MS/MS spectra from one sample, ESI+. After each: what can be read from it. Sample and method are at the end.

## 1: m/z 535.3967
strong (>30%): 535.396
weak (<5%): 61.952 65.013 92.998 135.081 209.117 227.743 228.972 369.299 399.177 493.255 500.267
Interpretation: Tentative composition C30H56NaO6+. This ion alone may not settle the call. Eluted at 1095 s. Collision energy 23.

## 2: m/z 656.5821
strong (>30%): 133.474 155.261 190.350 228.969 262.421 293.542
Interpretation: Tentative composition C39H78NO6+. This scan alone may not settle the call. Much of the strong signal is not assigned to this ion. Eluted at 1307 s. Collision energy 23.

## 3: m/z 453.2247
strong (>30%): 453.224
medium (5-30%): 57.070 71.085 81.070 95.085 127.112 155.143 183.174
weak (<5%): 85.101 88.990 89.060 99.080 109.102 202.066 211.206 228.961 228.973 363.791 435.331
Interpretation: Unknown. The spectrum may be mixed. Eluted at 1308 s. Collision energy 23.

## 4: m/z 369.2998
strong (>30%): 369.300 [precursor]
medium (5-30%): 57.070 [C4H9+] 81.070 [C6H9+] 127.112 [C8H15O+]
weak (<5%): 67.054 71.086 [C5H11+] 79.054 99.081 [C6H11O+] 109.101 [C8H13+] 145.122 155.143 [C10H19O+] 202.078 225.185 [C14H25O2+] 228.964
Interpretation: Tentative composition C22H41O4+. Eluted at 1223 s. Collision energy 23.

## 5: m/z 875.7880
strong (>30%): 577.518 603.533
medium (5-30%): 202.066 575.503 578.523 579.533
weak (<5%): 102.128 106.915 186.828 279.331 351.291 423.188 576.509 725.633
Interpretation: Tentative composition C55H104NO6+. Eluted at 1241 s. Collision energy 23.

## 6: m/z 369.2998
strong (>30%): 369.300 [precursor]
medium (5-30%): 57.070 [C4H9+] 81.070 [C6H9+] 127.112 [C8H15O+]
weak (<5%): 67.054 [C5H7+] 71.086 [C5H11+] 99.080 [C6H11O+] 109.101 [C8H13+] 145.122 155.143 [C10H19O+] 202.066 225.185 [C14H25O2+] 228.968
Interpretation: Tentative composition C22H41O4+. Eluted at 1191 s. Collision energy 23.

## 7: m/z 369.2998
strong (>30%): 369.300 [precursor]
medium (5-30%): 57.070 [C4H9+] 81.070 [C6H9+] 127.112 [C8H15O+]
weak (<5%): 67.054 71.086 [C5H11+] 99.080 [C6H11O+] 109.101 [C8H13+] 145.122 155.143 [C10H19O+] 225.185 [C14H25O2+] 327.078
Interpretation: Tentative composition C22H41O4+. Eluted at 1267 s. Collision energy 23.

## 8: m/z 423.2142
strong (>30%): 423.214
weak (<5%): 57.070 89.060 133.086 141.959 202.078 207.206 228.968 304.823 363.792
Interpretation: Unknown. Eluted at 1193 s. Collision energy 23.

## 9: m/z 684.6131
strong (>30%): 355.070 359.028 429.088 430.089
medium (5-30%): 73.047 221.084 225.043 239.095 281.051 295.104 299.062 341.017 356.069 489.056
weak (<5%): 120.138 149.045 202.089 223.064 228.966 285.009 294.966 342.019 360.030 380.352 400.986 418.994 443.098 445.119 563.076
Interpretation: Reads as siloxane background ion. Confidence 0.95. The spectrum may be mixed. Eluted at 1308 s. Collision energy 23.

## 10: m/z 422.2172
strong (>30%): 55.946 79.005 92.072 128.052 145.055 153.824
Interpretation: Tentative composition C22H32NO7+. This scan alone may not settle the call. Much of the strong signal is not assigned to this ion. Eluted at 1207 s. Collision energy 23.

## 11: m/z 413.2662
strong (>30%): 413.266 [precursor]
medium (5-30%): 301.141 [C16H22NaO4+]
weak (<5%): 90.977 189.016 [C8H6NaO4+] 228.963
Interpretation: Tentatively Diisooctyl phthalate, CC(C)CCCCCOC(=O)c1ccccc1C(=O)OCCCCCC(C)C or a related isomer (C24H38O4, [M+Na]+). Likely class: Benzene and substituted derivatives. Confidence 0.62. Eluted at 1309 s. Collision energy 23.
Structure candidates for C24H38O4 [M+Na]+, most likely first: Dioctyl Phthalate, CCCCCCCCOC(=O)c1ccccc1C(=O)OCCCCCCCC (30%); Diisooctyl phthalate, CC(C)CCCCCOC(=O)c1ccccc1C(=O)OCCCCCC(C)C (14%); CCCCCCCCOC(=O)c1ccccc1C(=O)OCC(C)CC(C)(C)C (6%); CCCCCCC(C)OC(=O)c1ccccc1C(=O)OC(C)CCCCCC (4%); not listed (46%)

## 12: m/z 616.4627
strong (>30%): 85.101 [C6H13+] 89.060 [C4H9O2+] 133.086 [C6H13O3+] 177.113 [C8H17O4+] 531.273 599.433
medium (5-30%): 71.085 [C5H11+] 228.966 229.216 [C14H29O2+] 238.080 276.995 357.852 365.027 419.977 459.280 [C20H43O11+] 514.144 524.069
Interpretation: Ion C30H66NO11+, likely [M+NH4]+ of C30H62O11; structure open. This scan alone may not settle the call. Confidence 0.91. Eluted at 1181 s. Collision energy 23.
Structure candidates for C30H62O11 [M+NH4]+, most likely first: CCCCCCCCCCOCCOCCOCCOCCOCCOCCOCCOCCOCCOCCO (42%); CCCCCCCCCCC(O)COCCOCCOCCOCCOCCOCCOCCOCCOCCO (4%); not listed (54%)

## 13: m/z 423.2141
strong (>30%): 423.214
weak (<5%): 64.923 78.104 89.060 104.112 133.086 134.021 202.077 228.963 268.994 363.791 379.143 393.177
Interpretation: No annotation. Eluted at 1161 s. Collision energy 23.

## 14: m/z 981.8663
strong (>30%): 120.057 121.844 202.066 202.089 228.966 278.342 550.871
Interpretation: Tentative composition C63H114NO6+. The selected precursor is its M+1 isotope peak. Eluted at 1109 s. Collision energy 23.

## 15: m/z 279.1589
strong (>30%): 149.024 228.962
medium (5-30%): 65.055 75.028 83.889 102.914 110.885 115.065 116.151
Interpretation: Ion formula C16H23O4+; adduct and structure open. The spectrum may be mixed. Eluted at 1249 s. Collision energy 23.

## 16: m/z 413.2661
strong (>30%): 413.266 [precursor]
medium (5-30%): 301.141 [C16H22NaO4+]
weak (<5%): 189.016 [C8H6NaO4+] 202.078 228.969
Interpretation: Tentatively Dioctyl Phthalate, CCCCCCCCOC(=O)c1ccccc1C(=O)OCCCCCCCC or a related isomer (C24H38O4, [M+Na]+). Likely class: Benzene and substituted derivatives. Confidence 0.62. Eluted at 1020 s. Collision energy 23.
Structure candidates for C24H38O4 [M+Na]+, most likely first: Dioctyl Phthalate, CCCCCCCCOC(=O)c1ccccc1C(=O)OCCCCCCCC (48%); Diisooctyl phthalate, CC(C)CCCCCOC(=O)c1ccccc1C(=O)OCCCCCC(C)C (9%); not listed (43%)

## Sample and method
Source: Homo sapiens
Instrument: Thermo Orbitrap Exploris 240
Time: 72 hours post infection
Strain: HFF-hTERT fibroblasts
Treatment: mock infection
Material: cultured fibroblast cells
Run details: infection status: Uninfected; sample source: Primary human fibroblast cells (HFF)
Study: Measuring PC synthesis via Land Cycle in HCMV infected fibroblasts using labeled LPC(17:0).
